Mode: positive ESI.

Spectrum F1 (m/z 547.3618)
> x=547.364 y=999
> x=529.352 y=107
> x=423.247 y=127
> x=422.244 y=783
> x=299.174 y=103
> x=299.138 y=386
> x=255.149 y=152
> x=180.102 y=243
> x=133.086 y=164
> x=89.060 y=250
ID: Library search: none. No confident formula. Neutral losses: H2O to 529.352. Small ions: 89.060 C4H9O2+. Possible markers: 89.060 (polyethylene glycol unit). RT = 249 s

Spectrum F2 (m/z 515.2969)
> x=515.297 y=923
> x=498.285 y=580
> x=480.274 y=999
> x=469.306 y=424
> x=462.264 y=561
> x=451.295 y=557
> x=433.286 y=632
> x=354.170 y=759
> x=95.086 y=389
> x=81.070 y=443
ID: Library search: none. No confident formula. Small ions: 95.086 C7H11+, 81.070 C6H9+. RT = 253 s

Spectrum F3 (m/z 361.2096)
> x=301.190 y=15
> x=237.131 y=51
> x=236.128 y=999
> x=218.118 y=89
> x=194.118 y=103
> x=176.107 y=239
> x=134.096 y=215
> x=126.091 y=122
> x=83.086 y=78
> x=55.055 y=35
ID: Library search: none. Formula candidates: C20H29N2O4+, score 0.13. Small ions: 134.096 C9H12N+, 83.086 C6H11+. RT = 253 s

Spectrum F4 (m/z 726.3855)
> x=726.387 y=199 C41H52N5O7+ (precursor)
> x=593.333 y=263 C33H45N4O6+ (C8H7NO lost)
> x=541.281 y=188 C32H37N4O4+ (C9H15NO3 lost)
> x=416.197 y=301 C25H26N3O3+
> x=344.173 y=999 C17H22N5O3+
> x=343.166 y=611 C19H23N2O4+
> x=309.123 y=519 C18H17N2O3+
> x=180.102 y=332 C10H14NO2+
> x=150.091 y=575 C9H12NO+
> x=126.091 y=221 C7H12NO+
ID: Best ion formula, uncertain: C41H52N5O7+. RT = 255 s

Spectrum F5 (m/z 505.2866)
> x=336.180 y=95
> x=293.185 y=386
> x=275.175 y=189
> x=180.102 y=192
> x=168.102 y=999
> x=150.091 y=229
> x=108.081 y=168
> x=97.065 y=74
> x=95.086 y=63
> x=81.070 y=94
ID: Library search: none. No confident formula. Small ions: 108.081 C7H10N+, 95.086 C7H11+, 81.070 C6H9+. RT = 255 s

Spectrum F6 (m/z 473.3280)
> x=270.170 y=314
> x=187.148 y=316 C14H19+
> x=173.132 y=298 C13H17+
> x=149.096 y=999 C10H13O+
> x=121.101 y=321
> x=119.086 y=310 C9H11+
> x=109.101 y=326 C8H13+
> x=107.086 y=305 C8H11+
> x=95.086 y=424 C7H11+
> x=81.070 y=405 C6H9+
ID: Ion C29H45O5+, likely [M+H]+ of C29H44O5; structure open. RT = 255 s

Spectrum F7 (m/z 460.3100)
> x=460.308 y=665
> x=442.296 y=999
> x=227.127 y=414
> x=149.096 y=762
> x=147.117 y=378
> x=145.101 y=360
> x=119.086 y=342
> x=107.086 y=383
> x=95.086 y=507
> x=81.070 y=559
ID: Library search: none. Formula candidates: C24H46NO5S+, score 0.43. Small ions: 147.117 C11H15+, 145.101 C11H13+, 119.086 C9H11+, 107.086 C8H11+, 95.086 C7H11+, 81.070 C6H9+. RT = 255 s

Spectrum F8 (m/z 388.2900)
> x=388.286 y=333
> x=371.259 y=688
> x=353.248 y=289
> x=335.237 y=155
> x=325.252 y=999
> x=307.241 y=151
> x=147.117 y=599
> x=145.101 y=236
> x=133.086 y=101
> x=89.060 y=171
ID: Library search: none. No confident formula. Small ions: 147.117 C11H15+, 145.101 C11H13+, 89.060 C4H9O2+. Possible markers: 89.060 (polyethylene glycol unit). RT = 255 s

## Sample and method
Organism or sample type: Homo sapiens
Instrument: Q Exactive
Preparation in this study: Dry swabs extracted with ethanol-water (9:1) or methanol for urine, with sulfa drug internal standards; reverse-phase C18 LC-MS, positive electrospray, Q Exactive.
Method: C18 positive ESI, Q Exactive
Material: feces
Extract: ethanol-water (9:1)
Clinical group: healthy
Study: Amerindians UrbanizationGradient
